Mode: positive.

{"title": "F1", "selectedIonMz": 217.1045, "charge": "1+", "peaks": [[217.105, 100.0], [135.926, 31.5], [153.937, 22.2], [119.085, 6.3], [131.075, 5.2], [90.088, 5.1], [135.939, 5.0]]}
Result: Likely inorganic or metal-containing ion. A better scan would help confirm this. Confidence 0.78. It comes off at 438 s.

{"title": "F2", "selectedIonMz": 379.2841, "charge": "1+", "peaks": [[287.237, 100.0, "C20H31O+ (loss of C3H8O3)"], [269.226, 81.4, "C20H29+ (loss of C3H10O4)"], [379.284, 72.5, "C23H39O4+ (precursor)"], [121.101, 50.5, "C9H13+"], [203.180, 49.9, "C15H23+ (loss of C8H16O4)"], [119.086, 47.1, "C9H11+"], [133.101, 46.7, "C10H13+"], [95.086, 37.3, "C7H11+"], [81.070, 35.4, "C6H9+"], [93.070, 34.6, "C7H9+"], [189.164, 31.0, "C14H21+ (loss of C9H18O4)"], [185.132, 30.8, "C14H17+ (loss of C9H22O4)"], [245.226, 30.6, "C18H29+ (loss of C5H10O4)"], [171.117, 28.1, "C13H15+"], [161.133, 28.0, "C12H17+"], [107.085, 27.6, "C8H11+"], [147.117, 27.5, "C11H15+"], [105.070, 26.8, "C8H9+"], [175.148, 23.0, "C13H19+"], [67.054, 22.7, "C5H7+"], [131.086, 21.6, "C10H11+"], [91.054, 21.3, "C7H7+"], [157.102, 20.5, "C12H13+"], [259.241, 20.1], [305.247, 18.1, "C20H33O2+ (loss of C3H6O2)"], [109.101, 16.6, "C8H13+"], [79.055, 16.4, "C6H7+"], [177.164, 16.2, "C13H21+"], [85.065, 14.7, "C5H9O+"], [145.101, 14.3, "C11H13+"], [288.241, 13.7], [189.128, 13.1, "C13H17O+ (loss of C10H22O3)"], [199.148, 13.1, "C15H19+ (loss of C8H20O4)"], [135.117, 13.0, "C10H15+"], [69.070, 12.2, "C5H9+"], [117.070, 12.1, "C9H9+"]]}
Result: C23H39O4+; most likely C23H38O4 as [M+H]+. No structure assigned. Class: Glycerolipids. Confidence 0.99. It comes off at 438 s.

{"title": "F3", "selectedIonMz": 194.1175, "charge": "1+", "peaks": [[194.118, 100.0, "C11H16NO2+ (precursor)"], [135.044, 59.4, "C8H7O2+ (loss of C3H9N)"], [58.066, 17.8, "C3H8N+ (loss of C8H8O2)"], [112.967, 7.0], [111.968, 4.3], [71.952, 3.4], [148.977, 3.3], [107.049, 3.3, "C7H7O+ (loss of C4H9NO)"], [136.048, 2.2], [112.978, 1.3], [130.977, 1.2]]}
Result: Composition C11H16NO2+; not identified further. A better scan would help confirm this. Confidence 0.98. It comes off at 439 s.
Ranked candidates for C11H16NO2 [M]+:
- (4-carboxyphenyl)methyl-trimethylazanium, C[N+](C)(C)Cc1ccc(C(=O)O)cc1 (0.34)
- none of these (0.66)

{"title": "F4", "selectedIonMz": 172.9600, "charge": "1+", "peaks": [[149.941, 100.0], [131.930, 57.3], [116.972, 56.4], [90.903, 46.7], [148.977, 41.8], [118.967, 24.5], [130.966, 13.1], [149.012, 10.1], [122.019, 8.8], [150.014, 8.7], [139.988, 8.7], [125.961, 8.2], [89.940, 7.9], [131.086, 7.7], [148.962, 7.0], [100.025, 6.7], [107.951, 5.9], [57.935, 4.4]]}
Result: Likely inorganic or metal-containing ion. Confidence 0.80. It comes off at 440 s.

{"title": "F5", "selectedIonMz": 189.1300, "charge": "1+", "peaks": [[133.065, 100.0, "C9H9O+ (loss of C4H8)"], [189.128, 58.6, "C13H17O+ (precursor)"], [105.070, 14.3, "C8H9+ (loss of C5H8O)"], [91.054, 12.7, "C7H7+ (loss of C6H10O)"], [148.086, 7.1], [56.965, 5.5], [172.087, 4.7], [149.024, 3.8], [111.982, 3.1], [89.878, 3.0]]}
Result: C13H17O+; most likely C13H16O as [M+H]+. No structure assigned. Confidence 0.80. It comes off at 441 s.

{"title": "F6", "selectedIonMz": 564.3661, "charge": "1+", "peaks": [[173.081, 100.0, "C8H13O4+"], [99.044, 45.5, "C5H7O2+"], [71.049, 31.1, "C4H7O+"], [392.292, 24.8, "C20H43NO4P+ (loss of C8H12O4)"], [294.314, 10.0], [129.054, 6.5, "C6H9O3+"], [155.010, 4.3, "C3H8O5P+"], [81.070, 3.9], [473.269, 3.1], [117.898, 2.9], [73.079, 2.9], [175.841, 2.9], [69.070, 2.8], [67.055, 2.5]]}
Result: Best ion formula, uncertain: C28H55NO8P+. It comes off at 442 s.

{"title": "F7", "selectedIonMz": 438.3790, "charge": "1+", "peaks": [[89.060, 100.0], [133.086, 62.2], [239.149, 54.2, "C10H23O6+ (loss of C13H29N)"], [177.112, 8.1], [151.096, 4.8, "C6H15O4+"], [195.123, 3.7], [240.152, 3.2], [134.089, 2.6]]}
Result: C23H52NO6+; most likely C23H48O6 as [M+NH4]+. No structure assigned. Class: Organooxygen compounds. Confidence 0.89. It comes off at 443 s.
Ranked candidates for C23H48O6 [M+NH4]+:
- 2-[2-[2-[2-(2-tridecoxyethoxy)ethoxy]ethoxy]ethoxy]ethanol, CCCCCCCCCCCCCOCCOCCOCCOCCOCCO (0.20)
- CCCCCCCCCCCC(C)OCCOCCOCCOCCOCCO (in silico) (0.11)
- none of these (0.69)

{"title": "F8", "selectedIonMz": 171.1491, "charge": "1+", "peaks": [[171.149, 100.0, "C9H19N2O+ (precursor)"], [89.071, 95.5, "C3H9N2O+ (loss of C6H10)"], [72.045, 65.2, "C3H6NO+ (loss of C6H13N)"], [116.972, 58.3], [148.977, 44.8], [130.967, 22.2], [88.953, 20.0], [83.086, 16.1, "C6H11+ (loss of C3H8N2O)"], [139.988, 15.2], [89.940, 7.4], [121.957, 6.7], [107.951, 5.5], [72.937, 4.8], [146.962, 4.7], [125.961, 4.3], [55.055, 3.6], [124.087, 2.9]]}
Result: [M+H]+ of C9H18N2O; best candidate, uncertain: 3-Cyclohexyl-1,1-dimethylurea, CN(C)C(=O)NC1CCCCC1. Confidence 0.57. It comes off at 445 s.
Ranked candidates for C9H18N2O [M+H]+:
- 3-Cyclohexyl-1,1-dimethylurea, CN(C)C(=O)NC1CCCCC1 (0.57)
- none of these (0.43)

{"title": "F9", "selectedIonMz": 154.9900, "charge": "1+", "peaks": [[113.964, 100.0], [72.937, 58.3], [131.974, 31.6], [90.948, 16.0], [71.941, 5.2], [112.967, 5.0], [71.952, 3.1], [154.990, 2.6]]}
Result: Likely inorganic or metal-containing ion. Confidence 0.80. It comes off at 445 s.

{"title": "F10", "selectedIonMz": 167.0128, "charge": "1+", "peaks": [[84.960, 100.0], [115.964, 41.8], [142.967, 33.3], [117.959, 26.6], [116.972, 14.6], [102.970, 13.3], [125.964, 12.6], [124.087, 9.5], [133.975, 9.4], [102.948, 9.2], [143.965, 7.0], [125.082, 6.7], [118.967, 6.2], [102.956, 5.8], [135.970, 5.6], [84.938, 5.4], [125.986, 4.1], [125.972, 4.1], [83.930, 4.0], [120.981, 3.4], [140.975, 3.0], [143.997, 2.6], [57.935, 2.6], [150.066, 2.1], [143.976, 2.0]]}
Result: Likely inorganic or metal-containing ion. Confidence 0.80. It comes off at 448 s.

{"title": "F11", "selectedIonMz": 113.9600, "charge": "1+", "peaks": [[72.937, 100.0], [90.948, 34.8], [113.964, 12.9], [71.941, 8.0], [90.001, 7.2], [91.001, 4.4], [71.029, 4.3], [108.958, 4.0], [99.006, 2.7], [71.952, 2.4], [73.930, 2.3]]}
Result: Likely inorganic or metal-containing ion. Confidence 0.80. It comes off at 448 s.

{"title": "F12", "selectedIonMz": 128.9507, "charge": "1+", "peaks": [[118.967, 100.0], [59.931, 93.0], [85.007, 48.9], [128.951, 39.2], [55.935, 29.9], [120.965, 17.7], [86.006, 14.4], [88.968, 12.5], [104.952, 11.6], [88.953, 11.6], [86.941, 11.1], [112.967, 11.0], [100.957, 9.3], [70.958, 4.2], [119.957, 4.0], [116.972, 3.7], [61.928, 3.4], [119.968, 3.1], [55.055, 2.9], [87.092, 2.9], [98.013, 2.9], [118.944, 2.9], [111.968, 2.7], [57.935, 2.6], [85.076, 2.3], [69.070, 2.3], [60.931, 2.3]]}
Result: Likely inorganic or metal-containing ion. Confidence 0.80. It comes off at 449 s.

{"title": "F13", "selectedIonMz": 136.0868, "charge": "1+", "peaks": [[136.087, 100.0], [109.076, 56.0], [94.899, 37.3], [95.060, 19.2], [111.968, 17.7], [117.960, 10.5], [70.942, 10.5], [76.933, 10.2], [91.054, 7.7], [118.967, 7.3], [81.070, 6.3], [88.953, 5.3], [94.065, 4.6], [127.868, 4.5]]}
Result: Composition C7H10N3+; not identified further. It comes off at 449 s.

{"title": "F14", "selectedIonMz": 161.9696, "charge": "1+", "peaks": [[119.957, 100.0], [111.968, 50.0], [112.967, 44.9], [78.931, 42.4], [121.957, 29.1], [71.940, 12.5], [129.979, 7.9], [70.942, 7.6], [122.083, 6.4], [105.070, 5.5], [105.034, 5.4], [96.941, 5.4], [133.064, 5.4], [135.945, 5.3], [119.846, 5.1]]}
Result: Likely inorganic or metal-containing ion. Confidence 0.80. It comes off at 450 s.

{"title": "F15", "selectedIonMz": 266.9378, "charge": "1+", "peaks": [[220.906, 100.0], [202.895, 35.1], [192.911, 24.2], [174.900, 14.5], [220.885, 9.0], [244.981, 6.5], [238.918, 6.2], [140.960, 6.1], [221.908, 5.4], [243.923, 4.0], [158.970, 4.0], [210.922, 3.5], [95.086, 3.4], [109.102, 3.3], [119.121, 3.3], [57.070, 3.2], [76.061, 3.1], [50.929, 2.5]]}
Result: Likely inorganic or metal-containing ion. Confidence 0.80. It comes off at 450 s.

{"title": "F16", "selectedIonMz": 454.3889, "charge": "1+", "peaks": [[85.029, 100.0, "C4H5O2+"], [454.390, 33.1, "C27H52NO4+ (precursor)"], [60.081, 13.5, "C3H10N+"], [409.283, 2.7], [214.839, 2.6], [97.114, 2.3], [378.185, 2.2], [283.098, 2.2], [104.065, 2.2], [68.074, 2.1]]}
Result: Best ion formula, uncertain: C27H52NO4+. Confidence 0.83. It comes off at 451 s.

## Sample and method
Sample origin: Mus musculus
Instrument: Q Exactive
Preparation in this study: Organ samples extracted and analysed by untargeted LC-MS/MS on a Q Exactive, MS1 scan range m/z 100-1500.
Material: brain
Sex: female
Study: ABX 3D Mouse Plates 22-28
